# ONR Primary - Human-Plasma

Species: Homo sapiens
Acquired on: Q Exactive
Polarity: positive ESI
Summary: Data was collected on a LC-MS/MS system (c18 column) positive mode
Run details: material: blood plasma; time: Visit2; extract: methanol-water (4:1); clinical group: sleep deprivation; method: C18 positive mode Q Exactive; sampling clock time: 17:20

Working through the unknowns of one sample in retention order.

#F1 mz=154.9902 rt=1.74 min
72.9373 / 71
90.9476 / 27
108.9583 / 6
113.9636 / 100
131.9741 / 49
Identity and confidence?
Reads as inorganic or metal-containing ion.

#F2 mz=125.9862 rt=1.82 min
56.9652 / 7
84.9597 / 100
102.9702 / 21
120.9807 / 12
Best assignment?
Reads as calcium adduct ion (CaC3H4NO2+).

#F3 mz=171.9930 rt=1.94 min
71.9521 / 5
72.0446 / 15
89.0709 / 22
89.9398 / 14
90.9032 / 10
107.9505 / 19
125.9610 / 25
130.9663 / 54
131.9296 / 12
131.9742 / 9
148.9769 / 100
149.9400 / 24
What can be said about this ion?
Reads as inorganic or metal-containing ion.

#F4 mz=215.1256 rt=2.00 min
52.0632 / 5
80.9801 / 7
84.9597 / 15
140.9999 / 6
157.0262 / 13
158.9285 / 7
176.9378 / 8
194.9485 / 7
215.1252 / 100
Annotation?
Reads as inorganic or metal-containing ion. A better scan would help confirm this.

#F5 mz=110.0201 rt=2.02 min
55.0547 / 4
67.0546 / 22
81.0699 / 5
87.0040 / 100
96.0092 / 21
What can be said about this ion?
Reads as magnesium adduct ion (MgC2H4N3O+). A better scan would help confirm this.

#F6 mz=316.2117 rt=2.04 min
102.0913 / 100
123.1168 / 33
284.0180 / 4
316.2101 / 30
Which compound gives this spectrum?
C16H30NO5+; most likely C16H29NO5 as [M+H]+. No structure assigned. A better scan would help confirm this.

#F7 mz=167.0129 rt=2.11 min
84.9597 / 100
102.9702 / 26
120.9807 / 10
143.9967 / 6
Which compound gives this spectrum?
Reads as inorganic or metal-containing ion.

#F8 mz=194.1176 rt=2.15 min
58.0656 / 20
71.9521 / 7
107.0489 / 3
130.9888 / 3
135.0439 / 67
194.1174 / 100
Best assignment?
Neutral losses: C3H9N to 135.0439. Tentatively (4-carboxyphenyl)methyl-trimethylazanium, C[N+](C)(C)Cc1ccc(C(=O)O)cc1 or a related isomer (C11H16NO2, [M]+).
Structure candidates for C11H16NO2 [M]+, most likely first: (4-carboxyphenyl)methyl-trimethylazanium, C[N+](C)(C)Cc1ccc(C(=O)O)cc1 (0.39); (3-carboxyphenyl)methyl-trimethylazanium, C[N+](C)(C)Cc1cccc(C(=O)O)c1 (0.06); not listed (0.55)

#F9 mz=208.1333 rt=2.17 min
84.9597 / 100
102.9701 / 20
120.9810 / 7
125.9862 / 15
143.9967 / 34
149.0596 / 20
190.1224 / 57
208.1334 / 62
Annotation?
Neutral losses: H2O to 190.1224, C3H9N to 149.0596. The ion is C12H18NO2+. A better scan would help confirm this. Much of the strong signal is not assigned to this ion.

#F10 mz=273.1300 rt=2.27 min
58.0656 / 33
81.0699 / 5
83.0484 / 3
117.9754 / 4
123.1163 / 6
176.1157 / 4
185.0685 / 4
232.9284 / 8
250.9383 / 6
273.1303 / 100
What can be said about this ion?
Reads as inorganic or metal-containing ion. A better scan would help confirm this.

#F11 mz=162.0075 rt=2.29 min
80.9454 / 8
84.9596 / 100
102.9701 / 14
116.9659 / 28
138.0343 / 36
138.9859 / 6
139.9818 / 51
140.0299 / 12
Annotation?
Reads as inorganic or metal-containing ion.

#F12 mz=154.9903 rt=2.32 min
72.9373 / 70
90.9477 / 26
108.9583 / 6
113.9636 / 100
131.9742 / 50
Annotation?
Reads as inorganic or metal-containing ion.

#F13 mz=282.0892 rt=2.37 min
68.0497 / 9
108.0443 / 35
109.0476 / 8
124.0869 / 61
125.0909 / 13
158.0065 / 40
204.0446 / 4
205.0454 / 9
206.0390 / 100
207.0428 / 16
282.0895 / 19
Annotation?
By mass alone: 124.0869 C6H10N3+, 108.0443 C6H6NO+, 68.0497 C4H6N+.

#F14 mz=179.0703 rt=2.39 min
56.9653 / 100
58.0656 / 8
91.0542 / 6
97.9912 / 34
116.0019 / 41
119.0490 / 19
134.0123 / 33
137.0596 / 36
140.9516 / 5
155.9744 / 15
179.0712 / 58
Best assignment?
Neutral losses: C2H2O to 137.0596, C2H4O2 to 119.0490. Best ion formula, uncertain: C10H11O3+. This spectrum alone may not be enough to confirm it. Much of the strong signal is not assigned to this ion.

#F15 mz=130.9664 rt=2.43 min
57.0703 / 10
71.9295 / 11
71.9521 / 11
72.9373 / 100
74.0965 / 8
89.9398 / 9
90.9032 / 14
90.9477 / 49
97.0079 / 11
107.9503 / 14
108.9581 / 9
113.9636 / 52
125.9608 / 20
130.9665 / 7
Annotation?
Reads as inorganic or metal-containing ion.
